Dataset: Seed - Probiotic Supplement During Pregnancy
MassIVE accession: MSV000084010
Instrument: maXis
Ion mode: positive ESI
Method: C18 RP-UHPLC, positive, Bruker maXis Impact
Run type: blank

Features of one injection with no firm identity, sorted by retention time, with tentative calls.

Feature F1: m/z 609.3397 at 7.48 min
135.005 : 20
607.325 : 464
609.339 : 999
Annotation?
Tentative composition C34H50NaO8+. A better scan would help confirm this.

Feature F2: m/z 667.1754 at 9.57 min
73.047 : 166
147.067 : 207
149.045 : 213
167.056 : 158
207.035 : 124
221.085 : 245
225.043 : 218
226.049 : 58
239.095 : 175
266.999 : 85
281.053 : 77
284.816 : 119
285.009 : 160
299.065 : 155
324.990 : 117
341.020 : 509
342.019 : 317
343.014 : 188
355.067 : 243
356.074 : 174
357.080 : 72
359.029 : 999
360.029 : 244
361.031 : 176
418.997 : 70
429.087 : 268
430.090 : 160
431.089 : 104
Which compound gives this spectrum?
Reads as siloxane background ion.

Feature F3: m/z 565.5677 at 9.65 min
184.888 : 73
281.298 : 175 <C18H37N2+>
282.280 : 717 <C18H36NO+>
283.283 : 227
299.310 : 162
300.311 : 138
309.329 : 163 <C20H41N2+>
310.312 : 999 <C20H40NO+>
311.314 : 157
312.325 : 63 <C20H42NO+>
327.341 : 124 <C20H43N2O+>
328.336 : 74
Best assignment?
[M+H]+ of C36H72N2O2; probably N-[2-(hexadecanoylamino)ethyl]octadecanamide, CCCCCCCCCCCCCCCCCC(=O)NCCNC(=O)CCCCCCCCCCCCCCC or a near isomer.
Possible structures for C36H72N2O2 [M+H]+ (probability): 73% N-[2-(hexadecanoylamino)ethyl]octadecanamide, CCCCCCCCCCCCCCCCCC(=O)NCCNC(=O)CCCCCCCCCCCCCCC | 27% other

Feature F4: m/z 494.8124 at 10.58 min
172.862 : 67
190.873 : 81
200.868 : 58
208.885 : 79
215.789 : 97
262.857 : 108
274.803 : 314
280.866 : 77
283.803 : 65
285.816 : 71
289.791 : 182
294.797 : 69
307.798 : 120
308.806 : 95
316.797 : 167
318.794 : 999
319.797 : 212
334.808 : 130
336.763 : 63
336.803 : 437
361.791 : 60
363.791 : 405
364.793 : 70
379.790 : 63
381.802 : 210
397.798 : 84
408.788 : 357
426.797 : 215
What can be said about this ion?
Reads as inorganic or metal-containing ion.

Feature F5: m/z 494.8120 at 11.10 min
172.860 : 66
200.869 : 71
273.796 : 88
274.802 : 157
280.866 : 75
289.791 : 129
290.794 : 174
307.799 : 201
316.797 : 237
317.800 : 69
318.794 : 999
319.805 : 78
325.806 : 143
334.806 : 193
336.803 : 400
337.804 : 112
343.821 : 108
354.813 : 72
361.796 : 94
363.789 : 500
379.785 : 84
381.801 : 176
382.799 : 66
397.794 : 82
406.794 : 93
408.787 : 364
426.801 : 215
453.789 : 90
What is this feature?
Reads as inorganic or metal-containing ion.

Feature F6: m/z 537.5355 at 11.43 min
64.977 : 38
129.992 : 33
216.924 : 30
281.296 : 147 <C18H37N2+>
282.280 : 999 <C18H36NO+>
283.284 : 282
284.295 : 34
299.308 : 231 <C18H39N2O+>
300.309 : 41
318.795 : 189
319.800 : 62
336.804 : 82
363.790 : 188
364.805 : 38
379.784 : 35
381.800 : 129
408.785 : 37
426.799 : 74
453.784 : 140
471.802 : 42
489.806 : 41
537.530 : 49 <C34H69N2O2+ precursor>
What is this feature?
[M+H]+ of C34H68N2O2; a weak lead is N-[2-(hexadecanoylamino)ethyl]hexadecanamide, CCCCCCCCCCCCCCCC(=O)NCCNC(=O)CCCCCCCCCCCCCCC or something close to it.
Possible structures for C34H68N2O2 [M+H]+ (probability): 65% N-[2-(hexadecanoylamino)ethyl]hexadecanamide, CCCCCCCCCCCCCCCC(=O)NCCNC(=O)CCCCCCCCCCCCCCC | 35% other

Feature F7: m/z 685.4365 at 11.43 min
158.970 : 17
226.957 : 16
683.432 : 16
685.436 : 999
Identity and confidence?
Composition C42H63NaO4P+; not identified further. This ion alone may not settle the call.

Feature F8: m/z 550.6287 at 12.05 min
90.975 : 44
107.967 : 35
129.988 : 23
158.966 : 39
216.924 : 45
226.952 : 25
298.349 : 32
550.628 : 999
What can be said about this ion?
Reads as inorganic or metal-containing ion.

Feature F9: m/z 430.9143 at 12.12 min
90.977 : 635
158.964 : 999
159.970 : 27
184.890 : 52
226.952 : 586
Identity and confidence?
Reads as inorganic or metal-containing ion.

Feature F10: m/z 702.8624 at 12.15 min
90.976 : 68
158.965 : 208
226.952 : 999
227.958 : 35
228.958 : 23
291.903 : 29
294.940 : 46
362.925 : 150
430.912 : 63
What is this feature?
Likely salt cluster ion: C7H14O21P2Na9+.

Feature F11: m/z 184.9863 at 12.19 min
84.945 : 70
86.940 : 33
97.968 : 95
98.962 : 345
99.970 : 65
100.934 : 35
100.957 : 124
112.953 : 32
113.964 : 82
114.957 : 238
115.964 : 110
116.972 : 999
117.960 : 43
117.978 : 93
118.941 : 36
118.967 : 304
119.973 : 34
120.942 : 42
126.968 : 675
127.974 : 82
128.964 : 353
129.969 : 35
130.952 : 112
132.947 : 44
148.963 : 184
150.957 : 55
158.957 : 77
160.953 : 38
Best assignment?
Reads as inorganic or metal-containing ion.

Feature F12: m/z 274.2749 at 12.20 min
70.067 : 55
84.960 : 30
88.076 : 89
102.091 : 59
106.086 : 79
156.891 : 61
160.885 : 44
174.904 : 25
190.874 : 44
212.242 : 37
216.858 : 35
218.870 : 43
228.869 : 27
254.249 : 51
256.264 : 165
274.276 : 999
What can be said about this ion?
Composition C16H36NO2+; not identified further.

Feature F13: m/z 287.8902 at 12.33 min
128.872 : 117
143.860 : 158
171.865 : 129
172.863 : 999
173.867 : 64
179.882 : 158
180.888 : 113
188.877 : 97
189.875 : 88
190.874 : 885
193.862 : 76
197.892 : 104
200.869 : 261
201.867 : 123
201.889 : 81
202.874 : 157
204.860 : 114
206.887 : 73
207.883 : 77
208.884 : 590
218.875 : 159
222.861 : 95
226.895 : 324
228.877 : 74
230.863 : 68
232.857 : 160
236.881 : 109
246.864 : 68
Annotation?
Reads as inorganic or metal-containing ion.

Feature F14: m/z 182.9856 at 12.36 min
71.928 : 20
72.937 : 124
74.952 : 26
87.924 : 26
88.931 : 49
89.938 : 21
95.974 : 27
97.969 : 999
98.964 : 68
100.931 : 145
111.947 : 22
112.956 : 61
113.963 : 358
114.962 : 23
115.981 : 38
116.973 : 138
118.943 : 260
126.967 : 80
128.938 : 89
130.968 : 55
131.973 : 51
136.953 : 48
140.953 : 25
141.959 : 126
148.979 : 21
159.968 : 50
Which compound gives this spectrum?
Reads as inorganic or metal-containing ion.
